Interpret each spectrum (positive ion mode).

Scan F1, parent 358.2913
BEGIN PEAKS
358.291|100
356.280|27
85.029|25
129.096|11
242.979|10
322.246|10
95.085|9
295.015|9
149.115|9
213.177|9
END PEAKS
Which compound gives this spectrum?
Fragments with one fitting formula: 85.029 C4H5O2+. No formula scored well. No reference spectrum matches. Retention time: 5.1 min.

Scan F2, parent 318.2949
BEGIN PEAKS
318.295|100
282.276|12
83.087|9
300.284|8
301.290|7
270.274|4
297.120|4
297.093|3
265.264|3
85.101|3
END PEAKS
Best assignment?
Neutral losses: H2O to 300.284. Fragments with one fitting formula: 85.101 C6H13+. No formula scored well. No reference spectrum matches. Retention time: 5.2 min.

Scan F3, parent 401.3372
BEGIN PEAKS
383.327|100 = C22H43N2O3+
365.316|33 = C22H41N2O2+
384.329|27
127.111|18 = C8H15O+
366.320|17
401.341|16
161.130|13
175.144|13 = C8H19N2O2+
201.162|11 = C15H21+
189.161|10 = C9H21N2O2+
END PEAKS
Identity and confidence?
Tentative composition C22H45N2O4+. A better scan would help confirm this. Confidence 0.77. Retention time: 5.3 min.

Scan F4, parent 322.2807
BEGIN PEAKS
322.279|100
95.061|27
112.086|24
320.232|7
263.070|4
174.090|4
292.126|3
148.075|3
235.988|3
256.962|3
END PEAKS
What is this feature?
Fragments with one fitting formula: 95.061 C5H7N2+. No formula scored well. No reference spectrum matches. Retention time: 5.1 min.

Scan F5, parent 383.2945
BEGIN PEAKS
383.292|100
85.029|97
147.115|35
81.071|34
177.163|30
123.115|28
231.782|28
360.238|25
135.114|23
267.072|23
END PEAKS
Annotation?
Tentative composition C26H39O2+. Retention time: 4.9 min.

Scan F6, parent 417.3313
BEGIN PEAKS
381.312|100 = C22H41N2O3+
417.328|73 = C22H45N2O5+ precursor
399.319|58 = C22H43N2O4+
173.133|36 = C13H17+
382.318|34
161.132|32 = C12H17+
157.101|31 = C12H13+
107.086|30 = C8H11+
325.047|30
257.194|29
END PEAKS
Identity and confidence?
Tentative composition C22H45N2O5+. A better scan would help confirm this. Confidence 0.66. Retention time: 5.0 min.

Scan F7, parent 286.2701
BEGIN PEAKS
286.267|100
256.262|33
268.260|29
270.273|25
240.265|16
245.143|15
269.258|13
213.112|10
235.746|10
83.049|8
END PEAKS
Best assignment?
Neutral losses: CH2O2 to 240.265. No formula scored well. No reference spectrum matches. Retention time: 5.3 min.

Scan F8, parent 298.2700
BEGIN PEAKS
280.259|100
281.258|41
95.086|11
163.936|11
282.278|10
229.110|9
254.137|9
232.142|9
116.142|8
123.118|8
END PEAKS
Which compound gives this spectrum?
Neutral losses: H2O to 280.259. Fragments with one fitting formula: 116.142 C7H18N+, 95.086 C7H11+. No formula scored well. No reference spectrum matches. Retention time: 5.1 min.

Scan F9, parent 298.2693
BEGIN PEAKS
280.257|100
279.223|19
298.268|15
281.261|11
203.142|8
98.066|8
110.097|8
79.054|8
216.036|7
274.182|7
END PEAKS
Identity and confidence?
Neutral losses: H2O to 280.257. Fragments with one fitting formula: 79.054 C6H7+. No formula scored well. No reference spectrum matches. Retention time: 5.1 min.

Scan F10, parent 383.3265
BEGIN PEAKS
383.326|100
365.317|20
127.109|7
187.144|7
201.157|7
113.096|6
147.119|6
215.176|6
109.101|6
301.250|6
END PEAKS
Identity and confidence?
Fragments with one fitting formula: 113.096 C7H13O+, 109.101 C8H13+. No formula scored well. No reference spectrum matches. Retention time: 5.3 min.

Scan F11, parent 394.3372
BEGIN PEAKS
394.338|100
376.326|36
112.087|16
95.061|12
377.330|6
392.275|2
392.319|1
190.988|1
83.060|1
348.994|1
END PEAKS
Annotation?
Neutral losses: H2O to 376.326. Fragments with one fitting formula: 95.061 C5H7N2+. No formula scored well. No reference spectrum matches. Retention time: 5.0 min.

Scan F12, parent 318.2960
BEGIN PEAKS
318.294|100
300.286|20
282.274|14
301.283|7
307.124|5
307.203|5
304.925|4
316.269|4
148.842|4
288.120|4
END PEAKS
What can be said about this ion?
Neutral losses: H2O to 300.286, 2 H2O to 282.274. No formula scored well. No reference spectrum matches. Retention time: 5.3 min.

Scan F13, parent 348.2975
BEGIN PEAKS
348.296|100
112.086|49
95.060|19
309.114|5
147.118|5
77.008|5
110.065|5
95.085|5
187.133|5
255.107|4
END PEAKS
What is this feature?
Fragments with one fitting formula: 95.085 C7H11+, 95.060 C5H7N2+. No formula scored well. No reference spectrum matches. Retention time: 5.3 min.

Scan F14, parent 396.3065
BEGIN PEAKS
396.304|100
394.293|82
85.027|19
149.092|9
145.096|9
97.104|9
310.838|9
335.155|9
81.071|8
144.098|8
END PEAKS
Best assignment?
Fragments with one fitting formula: 145.096 C6H13N2O2+, 81.071 C6H9+. No formula scored well. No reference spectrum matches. Retention time: 5.4 min.

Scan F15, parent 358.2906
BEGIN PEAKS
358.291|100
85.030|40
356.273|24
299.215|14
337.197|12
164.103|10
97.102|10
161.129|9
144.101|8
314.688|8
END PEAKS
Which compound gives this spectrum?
Neutral losses: C3H9N to 299.215. Fragments with one fitting formula: 97.102 C7H13+. No formula scored well. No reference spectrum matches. Retention time: 5.1 min.

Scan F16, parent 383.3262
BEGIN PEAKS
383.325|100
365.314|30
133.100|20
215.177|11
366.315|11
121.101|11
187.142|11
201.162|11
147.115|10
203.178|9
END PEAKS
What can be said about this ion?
Neutral losses: H2O to 365.314. Fragments with one fitting formula: 121.101 C9H13+. No formula scored well. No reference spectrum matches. Retention time: 5.3 min.

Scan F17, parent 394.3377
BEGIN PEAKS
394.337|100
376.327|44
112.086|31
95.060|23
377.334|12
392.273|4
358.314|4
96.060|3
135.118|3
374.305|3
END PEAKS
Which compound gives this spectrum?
Neutral losses: H2O to 376.327. Fragments with one fitting formula: 95.060 C5H7N2+. No formula scored well. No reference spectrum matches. Retention time: 4.9 min.

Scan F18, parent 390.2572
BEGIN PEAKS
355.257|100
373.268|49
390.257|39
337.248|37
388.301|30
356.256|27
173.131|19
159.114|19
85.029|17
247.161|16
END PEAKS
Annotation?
Fragments with one fitting formula: 85.029 C4H5O2+. No formula scored well. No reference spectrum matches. Retention time: 4.9 min.

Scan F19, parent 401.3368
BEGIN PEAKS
383.326|100 = C22H43N2O3+
384.329|48
127.110|30 = C8H15O+
365.313|25 = C22H41N2O2+
201.160|18 = C10H21N2O2+
121.100|14 = C9H13+
189.159|14 = C9H21N2O2+
163.145|12
135.114|11
147.108|9
END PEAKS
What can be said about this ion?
Tentative composition C22H45N2O4+. A better scan would help confirm this. Confidence 0.78. Retention time: 5.3 min.

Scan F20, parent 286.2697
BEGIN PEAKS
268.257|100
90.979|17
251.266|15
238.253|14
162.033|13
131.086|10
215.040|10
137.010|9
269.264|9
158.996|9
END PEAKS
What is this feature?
Neutral losses: H2O to 268.257. No formula scored well. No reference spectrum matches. Retention time: 5.1 min.

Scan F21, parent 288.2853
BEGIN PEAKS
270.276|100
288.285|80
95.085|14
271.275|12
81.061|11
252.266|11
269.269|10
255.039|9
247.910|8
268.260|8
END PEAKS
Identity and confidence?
No formula scored well. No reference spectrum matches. Retention time: 5.3 min.

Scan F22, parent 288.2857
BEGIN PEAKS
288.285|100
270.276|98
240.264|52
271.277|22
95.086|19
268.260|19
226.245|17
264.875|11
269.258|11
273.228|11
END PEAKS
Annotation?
No formula scored well. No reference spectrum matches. Retention time: 5.2 min.

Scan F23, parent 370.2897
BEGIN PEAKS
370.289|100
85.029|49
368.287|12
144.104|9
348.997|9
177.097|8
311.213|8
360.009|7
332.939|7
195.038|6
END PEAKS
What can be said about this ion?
Fragments with one fitting formula: 85.029 C4H5O2+. No formula scored well. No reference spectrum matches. Retention time: 5.2 min.

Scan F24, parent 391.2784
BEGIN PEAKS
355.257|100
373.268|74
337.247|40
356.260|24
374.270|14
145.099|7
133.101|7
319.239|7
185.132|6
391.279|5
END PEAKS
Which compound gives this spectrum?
Neutral losses: H2O to 373.268, 2 H2O to 355.257, 3 H2O to 337.247. Fragments with one fitting formula: 133.101 C10H13+. Tentative formulas, best first: C19H39N2O6+, score 0.31. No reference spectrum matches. Retention time: 4.9 min.

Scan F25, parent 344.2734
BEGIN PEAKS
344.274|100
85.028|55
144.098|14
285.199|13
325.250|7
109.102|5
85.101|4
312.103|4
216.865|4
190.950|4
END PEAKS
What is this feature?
Neutral losses: C3H9N to 285.199. Fragments with one fitting formula: 109.102 C8H13+, 85.101 C6H13+, 85.028 C4H5O2+. No formula scored well. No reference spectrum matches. Retention time: 4.9 min.

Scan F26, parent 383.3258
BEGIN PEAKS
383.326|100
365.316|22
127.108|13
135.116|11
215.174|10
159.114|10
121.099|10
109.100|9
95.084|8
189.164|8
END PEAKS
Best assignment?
No formula scored well. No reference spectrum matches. Retention time: 5.3 min.

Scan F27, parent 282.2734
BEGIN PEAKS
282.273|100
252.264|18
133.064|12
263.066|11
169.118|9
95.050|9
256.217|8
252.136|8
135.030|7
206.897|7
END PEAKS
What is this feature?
No formula scored well. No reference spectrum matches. Retention time: 5.4 min.

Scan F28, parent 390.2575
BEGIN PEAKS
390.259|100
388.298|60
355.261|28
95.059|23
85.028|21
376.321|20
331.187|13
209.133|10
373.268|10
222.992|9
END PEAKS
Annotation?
Fragments with one fitting formula: 85.028 C4H5O2+. No formula scored well. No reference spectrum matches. Retention time: 4.9 min.

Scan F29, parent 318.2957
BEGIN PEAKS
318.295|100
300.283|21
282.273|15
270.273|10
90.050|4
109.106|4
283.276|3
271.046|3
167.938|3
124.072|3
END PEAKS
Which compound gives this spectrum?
Neutral losses: H2O to 300.283, 2 H2O to 282.273. No formula scored well. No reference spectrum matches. Retention time: 5.2 min.

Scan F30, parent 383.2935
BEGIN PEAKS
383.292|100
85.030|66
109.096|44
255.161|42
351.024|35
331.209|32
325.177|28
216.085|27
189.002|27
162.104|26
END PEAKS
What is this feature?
No formula scored well. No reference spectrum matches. Retention time: 4.9 min.

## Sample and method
Source: Homo sapiens
Instrument: impact
Study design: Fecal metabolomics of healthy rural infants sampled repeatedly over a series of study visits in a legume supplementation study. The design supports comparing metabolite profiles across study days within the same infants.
This injection: clinical group: healthy; extract: ethanol-water (9:1); method: C18 reverse phase, ESI positive, Maxis Impact HD; time: day 0; material: feces
Title: Malawi Legume Study
